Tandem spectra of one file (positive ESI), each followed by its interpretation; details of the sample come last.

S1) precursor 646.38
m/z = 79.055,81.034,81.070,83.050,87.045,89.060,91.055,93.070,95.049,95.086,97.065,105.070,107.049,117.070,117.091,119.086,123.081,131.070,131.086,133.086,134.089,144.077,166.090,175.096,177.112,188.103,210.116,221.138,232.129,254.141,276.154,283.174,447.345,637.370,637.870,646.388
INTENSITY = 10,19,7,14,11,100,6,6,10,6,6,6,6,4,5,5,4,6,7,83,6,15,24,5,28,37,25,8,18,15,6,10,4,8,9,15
Small ions: 144.077 C5H10N3O2+, 131.086 C10H11+, 131.070 C6H11O3+, 117.091 C6H13O2+, 107.049 C7H7O+, 105.070 C8H9+, 97.065 C6H9O+, 95.086 C7H11+, 95.049 C6H7O+, 93.070 C7H9+, 91.055 C7H7+, 89.060 C4H9O2+, 87.045 C4H7O2+, 83.050 C5H7O+, 81.070 C6H9+, 81.034 C5H5O+, 79.055 C6H7+. Commonly read as 89.060 (polyethylene glycol unit), though other structures fit. No formula scored well. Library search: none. Retention 244 s.

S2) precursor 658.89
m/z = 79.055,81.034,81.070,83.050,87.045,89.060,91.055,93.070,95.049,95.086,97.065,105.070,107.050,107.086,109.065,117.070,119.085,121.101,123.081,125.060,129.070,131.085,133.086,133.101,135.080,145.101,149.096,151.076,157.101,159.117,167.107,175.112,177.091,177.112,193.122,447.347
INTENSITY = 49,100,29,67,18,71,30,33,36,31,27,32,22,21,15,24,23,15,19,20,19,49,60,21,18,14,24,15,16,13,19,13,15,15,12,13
Small ions: 167.107 C10H15O2+, 159.117 C12H15+, 157.101 C12H13+, 151.076 C9H11O2+, 149.096 C10H13O+, 145.101 C11H13+, 135.080 C9H11O+, 131.085 C10H11+, 129.070 C10H9+, 125.060 C7H9O2+, 123.081 C8H11O+, 121.101 C9H13+, 119.085 C9H11+, 117.070 C9H9+, 109.065 C7H9O+, 107.086 C8H11+, 107.050 C7H7O+, 105.070 C8H9+, 97.065 C6H9O+, 95.086 C7H11+, 95.049 C6H7O+, 93.070 C7H9+, 91.055 C7H7+, 89.060 C4H9O2+, 87.045 C4H7O2+, 83.050 C5H7O+, 81.070 C6H9+, 81.034 C5H5O+, 79.055 C6H7+. Commonly read as 91.055 (benzyl or tropylium), 89.060 (polyethylene glycol unit), though other structures fit. No formula scored well. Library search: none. Retention 245 s.

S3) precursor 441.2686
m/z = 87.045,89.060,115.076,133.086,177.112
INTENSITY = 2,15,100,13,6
Small ions: 115.076 C6H11O2+, 89.060 C4H9O2+. Commonly read as 89.060 (polyethylene glycol unit), though other structures fit. No formula scored well. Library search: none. Retention 246 s.

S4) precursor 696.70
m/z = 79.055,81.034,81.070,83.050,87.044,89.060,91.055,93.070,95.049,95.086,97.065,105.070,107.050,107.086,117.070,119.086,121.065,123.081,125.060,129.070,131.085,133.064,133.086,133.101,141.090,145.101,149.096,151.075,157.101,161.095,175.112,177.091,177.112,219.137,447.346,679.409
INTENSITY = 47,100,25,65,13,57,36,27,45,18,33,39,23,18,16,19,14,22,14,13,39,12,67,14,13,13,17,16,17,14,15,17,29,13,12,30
Small ions: 157.101 C12H13+, 149.096 C10H13O+, 145.101 C11H13+, 131.085 C10H11+, 129.070 C10H9+, 125.060 C7H9O2+, 123.081 C8H11O+, 121.065 C8H9O+, 119.086 C9H11+, 117.070 C9H9+, 107.086 C8H11+, 107.050 C7H7O+, 105.070 C8H9+, 97.065 C6H9O+, 95.086 C7H11+, 95.049 C6H7O+, 93.070 C7H9+, 91.055 C7H7+, 89.060 C4H9O2+, 87.044 C4H7O2+, 83.050 C5H7O+, 81.070 C6H9+, 81.034 C5H5O+, 79.055 C6H7+. Commonly read as 91.055 (benzyl or tropylium), 89.060 (polyethylene glycol unit), though other structures fit. No formula scored well. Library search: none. Retention 255 s.

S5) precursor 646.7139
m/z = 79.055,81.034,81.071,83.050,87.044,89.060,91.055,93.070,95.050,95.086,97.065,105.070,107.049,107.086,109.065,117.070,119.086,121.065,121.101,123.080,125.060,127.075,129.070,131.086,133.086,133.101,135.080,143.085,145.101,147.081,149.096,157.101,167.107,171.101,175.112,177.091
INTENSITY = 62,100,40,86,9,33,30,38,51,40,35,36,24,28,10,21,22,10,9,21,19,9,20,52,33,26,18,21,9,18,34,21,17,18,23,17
Small ions: 157.101 C12H13+, 149.096 C10H13O+, 145.101 C11H13+, 143.085 C11H11+, 135.080 C9H11O+, 131.086 C10H11+, 129.070 C10H9+, 127.075 C7H11O2+, 125.060 C7H9O2+, 123.080 C8H11O+, 121.101 C9H13+, 121.065 C8H9O+, 119.086 C9H11+, 117.070 C9H9+, 109.065 C7H9O+, 107.086 C8H11+, 107.049 C7H7O+, 105.070 C8H9+, 97.065 C6H9O+, 95.086 C7H11+, 95.050 C6H7O+, 93.070 C7H9+, 91.055 C7H7+, 89.060 C4H9O2+, 87.044 C4H7O2+, 83.050 C5H7O+, 81.071 C6H9+, 81.034 C5H5O+, 79.055 C6H7+. Commonly read as 91.055 (benzyl or tropylium), 89.060 (polyethylene glycol unit), though other structures fit. No formula scored well. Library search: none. Retention 250 s.

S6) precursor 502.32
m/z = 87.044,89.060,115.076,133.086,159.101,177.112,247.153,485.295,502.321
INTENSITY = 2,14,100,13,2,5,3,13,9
Small ions: 115.076 C6H11O2+, 89.060 C4H9O2+. No formula scored well. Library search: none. Retention 249 s.

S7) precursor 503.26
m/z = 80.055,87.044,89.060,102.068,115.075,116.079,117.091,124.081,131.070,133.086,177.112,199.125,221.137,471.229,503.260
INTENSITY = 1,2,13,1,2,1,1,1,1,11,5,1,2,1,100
Small ions: 115.075 C6H11O2+, 89.060 C4H9O2+, 87.044 C4H7O2+. Commonly read as 89.060 (polyethylene glycol unit), though other structures fit. No formula scored well. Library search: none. Retention 256 s.

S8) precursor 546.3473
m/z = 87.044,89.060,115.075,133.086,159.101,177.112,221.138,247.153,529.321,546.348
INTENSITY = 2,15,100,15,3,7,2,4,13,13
Small ions: 115.075 C6H11O2+, 89.060 C4H9O2+. No formula scored well. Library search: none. Retention 254 s.

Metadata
Species: Homo sapiens
Instrument: Q Exactive
Study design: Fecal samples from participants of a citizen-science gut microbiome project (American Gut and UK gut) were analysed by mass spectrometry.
Run details: material: feces; method: Q Exactive
Study: AMG SeedGrant
